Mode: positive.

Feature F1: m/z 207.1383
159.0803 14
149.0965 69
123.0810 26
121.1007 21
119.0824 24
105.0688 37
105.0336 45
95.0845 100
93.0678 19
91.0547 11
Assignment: Composition C13H19O2+; not identified further. This scan alone may not settle the call. Eluted at 170 s.
Possible structures for C13H18O2 [M+H]+ (probability): 4-Oxo-b-ionone, CC(=O)C=CC1=C(C)C(=O)CCC1(C)C (0.07); 3,5,5-trimethyl-4-[(E)-3-oxobut-1-enyl]cyclohex-2-en-1-one, CC(=O)C=CC1C(C)=CC(=O)CC1(C)C (0.04); none of these (0.89)
Assigned peaks: 159.0803 C11H11O+ (loss of C2H8O); 149.0965 C10H13O+ (loss of C3H6O); 123.0810 C8H11O+ (loss of C5H8O); 121.1007 C9H13+ (loss of C4H6O2); 105.0688 C8H9+; 105.0336 C7H5O+; 95.0845 C7H11+; 91.0547 C7H7+

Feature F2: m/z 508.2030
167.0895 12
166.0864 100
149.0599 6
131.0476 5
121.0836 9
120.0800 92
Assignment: Fragments with one fitting formula: 166.0864 C9H12NO2+, 120.0800 C8H10N+. No confident formula. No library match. Eluted at 30 s.

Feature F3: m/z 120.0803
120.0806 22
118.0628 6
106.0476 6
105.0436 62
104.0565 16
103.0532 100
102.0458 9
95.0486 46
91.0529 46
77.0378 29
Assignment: Neutral losses: NH3 to 103.0532. No confident formula. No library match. Eluted at 29 s.

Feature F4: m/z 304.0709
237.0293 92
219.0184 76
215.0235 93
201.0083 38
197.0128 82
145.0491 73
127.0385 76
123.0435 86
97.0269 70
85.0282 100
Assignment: Reads as metal adduct ion. Eluted at 130 s.

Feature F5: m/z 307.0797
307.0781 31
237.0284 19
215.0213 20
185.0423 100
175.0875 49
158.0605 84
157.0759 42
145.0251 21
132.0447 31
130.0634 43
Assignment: Composition C13H16NaO7+; not identified further. Another ion of the same compound would help confirm this. Much of the strong signal is not assigned to this ion. Eluted at 132 s.

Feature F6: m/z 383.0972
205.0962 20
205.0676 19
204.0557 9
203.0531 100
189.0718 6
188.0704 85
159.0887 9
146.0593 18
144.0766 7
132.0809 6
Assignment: Fragments with one fitting formula: 146.0593 C9H8NO+, 144.0766 C5H10N3O2+, 132.0809 C9H10N+. No confident formula. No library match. Eluted at 55 s.

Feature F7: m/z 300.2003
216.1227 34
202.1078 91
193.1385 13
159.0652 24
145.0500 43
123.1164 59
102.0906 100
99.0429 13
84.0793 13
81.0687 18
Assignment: Likely magnesium adduct ion: MgC12H31NO4Na+. Eluted at 178 s.

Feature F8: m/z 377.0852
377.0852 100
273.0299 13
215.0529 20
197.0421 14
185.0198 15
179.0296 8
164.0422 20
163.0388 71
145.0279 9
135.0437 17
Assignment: [M+Na]+ of C16H18O9; best candidate, uncertain: Chlorogenic Acid, O=C(C=Cc1ccc(O)c(O)c1)OC1CC(O)(C(=O)O)CC(O)C1O. Eluted at 120 s.
Possible structures for C16H18O9 [M+Na]+ (probability): Chlorogenic Acid, O=C(C=Cc1ccc(O)c(O)c1)OC1CC(O)(C(=O)O)CC(O)C1O (0.55); Cryptochlorogenic acid, O=C(C=Cc1ccc(O)c(O)c1)OC1C(O)CC(O)(C(=O)O)CC1O (0.13); 1-Caffeoylquinic acid, O=C(C=Cc1ccc(O)c(O)c1)OC1(C(=O)O)CC(O)C(O)C(O)C1 (0.05); none of these (0.27)
Assigned peaks: 377.0852 precursor; 215.0529 C7H12NaO6+; 197.0421 C7H10NaO5+; 185.0198 C9H6NaO3+; 163.0388 C9H7O3+; 145.0279 C9H5O2+; 135.0437 C8H7O2+

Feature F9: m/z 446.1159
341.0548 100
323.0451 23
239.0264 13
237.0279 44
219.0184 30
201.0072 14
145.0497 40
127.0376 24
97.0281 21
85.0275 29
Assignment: Fragments with one fitting formula: 145.0497 C6H9O4+, 97.0281 C5H5O2+. No confident formula. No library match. Eluted at 131 s.

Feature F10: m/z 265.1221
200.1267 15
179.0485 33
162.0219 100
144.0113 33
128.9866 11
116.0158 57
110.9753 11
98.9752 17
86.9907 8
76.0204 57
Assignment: Ion formula probably C10H21N2O4S+. Eluted at 27 s.
Possible structures for C10H20N2O4S [M+H]+ (probability): 3-methylbutanol-cysteinylglycinezwitterion, CC(C)(CCO)SCC(N)C(=O)NCC(=O)O (0.15); none of these (0.85)
Assigned peaks: 200.1267 C10H18NO3+ (loss of H3NOS); 179.0485 C5H11N2O3S+ (loss of C5H10O); 162.0219 C5H8NO3S+; 144.0113 C5H6NO2S+; 128.9866 C4H3NO2S+•; 116.0158 C4H6NOS+; 110.9753 CH3O4S+; 98.9752 H3O4S+; 86.9907 C3H3OS+; 76.0204 C2H6NS+

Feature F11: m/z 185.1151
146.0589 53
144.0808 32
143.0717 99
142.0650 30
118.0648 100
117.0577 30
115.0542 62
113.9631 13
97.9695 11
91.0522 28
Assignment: Ion formula probably C8H18NaO3+. Possibly formed in the source. Much of the strong signal is not assigned to this ion. Eluted at 53 s.

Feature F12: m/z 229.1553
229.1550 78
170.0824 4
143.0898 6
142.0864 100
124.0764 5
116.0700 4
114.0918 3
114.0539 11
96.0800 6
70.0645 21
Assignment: [M]+ of C11H21N2O3; best candidate, uncertain: Tmap, CC(C(=O)N1CCCC1C(=O)[O-])[N+](C)(C)C. Eluted at 24 s.
Possible structures (probability): Tmap, CC(C(=O)N1CCCC1C(=O)[O-])[N+](C)(C)C as [M]+ (0.68); C[N+](C)(C)CCC(=O)N1CCCC1C(=O)O as [M]+ (in silico) (0.03); none of these (0.29)
Assigned peaks: 229.1550 precursor; 142.0864 C7H12NO2+ (loss of C4H9NO); 114.0539 C5H8NO2+; 96.0800 C6H10N+; 70.0645 C4H8N+

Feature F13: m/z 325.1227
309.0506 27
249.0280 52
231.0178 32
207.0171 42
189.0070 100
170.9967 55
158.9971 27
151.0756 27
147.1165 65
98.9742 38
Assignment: Reads as metal adduct ion. Eluted at 171 s.

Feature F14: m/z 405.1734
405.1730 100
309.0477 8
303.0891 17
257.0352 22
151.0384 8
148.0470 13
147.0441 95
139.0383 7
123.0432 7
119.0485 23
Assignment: Fragments with one fitting formula: 139.0383 C7H7O3+, 119.0485 C8H7O+. No confident formula. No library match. Eluted at 162 s.

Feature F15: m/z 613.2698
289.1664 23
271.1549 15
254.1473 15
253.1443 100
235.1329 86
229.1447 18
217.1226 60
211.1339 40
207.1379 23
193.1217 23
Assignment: Ion formula probably C26H45O16+. Another ion of the same compound would help confirm this. Eluted at 185 s.

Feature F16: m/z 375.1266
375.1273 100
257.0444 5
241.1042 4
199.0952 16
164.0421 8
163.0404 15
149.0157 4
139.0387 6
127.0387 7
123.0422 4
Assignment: Ion formula probably C14H24NaO10+. This scan alone may not settle the call. Eluted at 155 s.

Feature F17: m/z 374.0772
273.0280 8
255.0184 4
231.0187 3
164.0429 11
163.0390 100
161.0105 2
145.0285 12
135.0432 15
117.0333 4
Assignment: No confident formula. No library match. Eluted at 121 s.

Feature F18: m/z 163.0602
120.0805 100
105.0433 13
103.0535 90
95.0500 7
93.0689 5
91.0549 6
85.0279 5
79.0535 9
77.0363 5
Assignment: Fragments with one fitting formula: 103.0535 C8H7+. No confident formula. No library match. Eluted at 36 s.

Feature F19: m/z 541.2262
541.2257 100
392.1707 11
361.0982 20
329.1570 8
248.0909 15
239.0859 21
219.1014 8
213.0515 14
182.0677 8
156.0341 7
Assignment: Ion formula probably C24H38NaO12+. This scan alone may not settle the call. Eluted at 172 s.

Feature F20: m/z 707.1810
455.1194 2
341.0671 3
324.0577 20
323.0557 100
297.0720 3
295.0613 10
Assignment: Ion formula probably C32H35O18+. Eluted at 179 s.

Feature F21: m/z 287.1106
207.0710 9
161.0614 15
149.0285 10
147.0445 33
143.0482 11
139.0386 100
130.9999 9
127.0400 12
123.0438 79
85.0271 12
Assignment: Fragments with one fitting formula: 139.0386 C7H7O3+, 123.0438 C7H7O2+. No confident formula. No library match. Eluted at 103 s.

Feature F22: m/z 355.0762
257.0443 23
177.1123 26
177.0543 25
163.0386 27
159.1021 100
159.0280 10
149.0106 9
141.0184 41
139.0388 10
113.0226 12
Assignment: Fragments with one fitting formula: 141.0184 C6H5O4+, 139.0388 C7H7O3+, 113.0226 C5H5O3+. No confident formula. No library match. Eluted at 154 s.

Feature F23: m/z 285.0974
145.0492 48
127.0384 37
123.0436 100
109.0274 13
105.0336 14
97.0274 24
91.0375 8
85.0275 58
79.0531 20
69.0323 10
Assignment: [M+H]+ of C13H16O7; probably Benzoyl-beta-D-glucoside, O=C(OC1OC(CO)C(O)C(O)C1O)c1ccccc1 or a near isomer. Eluted at 129 s.
Possible structures for C13H16O7 [M+H]+ (probability): Benzoyl-beta-D-glucoside, O=C(OC1OC(CO)C(O)C(O)C1O)c1ccccc1 (0.75); none of these (0.25)
Assigned peaks: 145.0492 C6H9O4+; 127.0384 C6H7O3+; 123.0436 C7H7O2+; 109.0274 C6H5O2+; 105.0336 C7H5O+; 97.0274 C5H5O2+; 85.0275 C4H5O2+; 79.0531 C6H7+; 69.0323 C4H5O+

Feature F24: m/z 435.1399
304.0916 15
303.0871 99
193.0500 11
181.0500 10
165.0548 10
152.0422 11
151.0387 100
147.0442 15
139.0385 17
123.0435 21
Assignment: Fragments with one fitting formula: 139.0385 C7H7O3+, 123.0435 C7H7O2+. No confident formula. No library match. Eluted at 144 s.

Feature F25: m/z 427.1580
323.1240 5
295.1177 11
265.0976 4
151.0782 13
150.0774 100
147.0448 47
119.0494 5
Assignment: Ion formula probably C16H23N6O8+. Eluted at 163 s.
Possible structures for C16H22N6O8 [M+H]+ (probability): CC(O)C(NC(=O)N(C)c1ncnc2c1ncn2C1OC(CO)C(O)C1O)C(=O)O (0.49); none of these (0.51)
Assigned peaks: 150.0774 C6H8N5+; 119.0494 C8H7O+

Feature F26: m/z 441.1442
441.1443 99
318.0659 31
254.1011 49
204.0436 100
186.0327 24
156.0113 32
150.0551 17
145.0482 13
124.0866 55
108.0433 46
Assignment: Likely Cc1cc(C)nc(NS(=O)(=O)c2ccc(NC3OC(CO)C(O)C(O)C3O)cc2)n1 (C18H24N4O7S, [M+H]+). Class: Benzene and substituted derivatives. Eluted at 59 s.
Possible structures for C18H24N4O7S [M+H]+ (probability): Cc1cc(C)nc(NS(=O)(=O)c2ccc(NC3OC(CO)C(O)C(O)C3O)cc2)n1 (0.76); none of these (0.24)
Assigned peaks: 441.1443 precursor; 318.0659 C15H14N2O4S+•; 254.1011 C12H16NO5+ (piece *c1ccc(NC2OC(CO)C(O)C(O)C2O)cc1); 156.0113 C6H6NO2S+; 150.0551 C8H8NO2+; 124.0866 C6H10N3+ (piece *Nc1nc(C)cc(C)n1); 108.0433 C6H6NO+

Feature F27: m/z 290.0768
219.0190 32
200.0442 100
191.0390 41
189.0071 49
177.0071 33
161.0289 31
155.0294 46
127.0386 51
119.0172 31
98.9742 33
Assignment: Likely calcium adduct ion: CaC6H20NO9+. Eluted at 27 s.

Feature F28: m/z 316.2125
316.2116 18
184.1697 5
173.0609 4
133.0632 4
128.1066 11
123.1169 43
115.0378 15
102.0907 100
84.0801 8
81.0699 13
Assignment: Ion C16H30NO5+, likely [M+H]+ of C16H29NO5; structure open. Class: Fatty Acyls. Eluted at 139 s.
Possible structures for C16H29NO5 [M+H]+ (probability): COC(=O)CCC(=O)OCCN1C(C)(C)CC(O)CC1(C)C (0.11); CC1(C)CC(OC(=O)CCCC(=O)O)CC(C)(C)N1CCO (in silico) (0.03); COC(=O)CCC(=O)OC1CC(C)(C)N(CCO)C(C)(C)C1 (in silico) (0.03); none of these (0.83)
Assigned peaks: 316.2116 precursor; 184.1697 C11H22NO+; 128.1066 C7H14NO+; 123.1169 C9H15+; 115.0378 C5H7O3+; 102.0907 C5H12NO+; 84.0801 C5H10N+; 81.0699 C6H9+

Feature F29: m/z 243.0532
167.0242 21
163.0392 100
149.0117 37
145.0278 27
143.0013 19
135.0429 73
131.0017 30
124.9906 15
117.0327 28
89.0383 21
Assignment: Likely calcium adduct ion: CaC7H13N3O4+. Eluted at 124 s.

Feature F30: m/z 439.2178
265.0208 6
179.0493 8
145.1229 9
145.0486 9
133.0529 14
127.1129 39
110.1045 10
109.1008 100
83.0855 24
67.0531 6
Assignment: Fragments with one fitting formula: 109.1008 C8H13+, 83.0855 C6H11+. No confident formula. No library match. Eluted at 175 s.

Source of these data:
Source: Malus domestica
Instrument: maXis
Material: apple cider
Strain: Granny
Extract: ethanol-water (9:1)
Method: maXis Impact HD, C18, positive
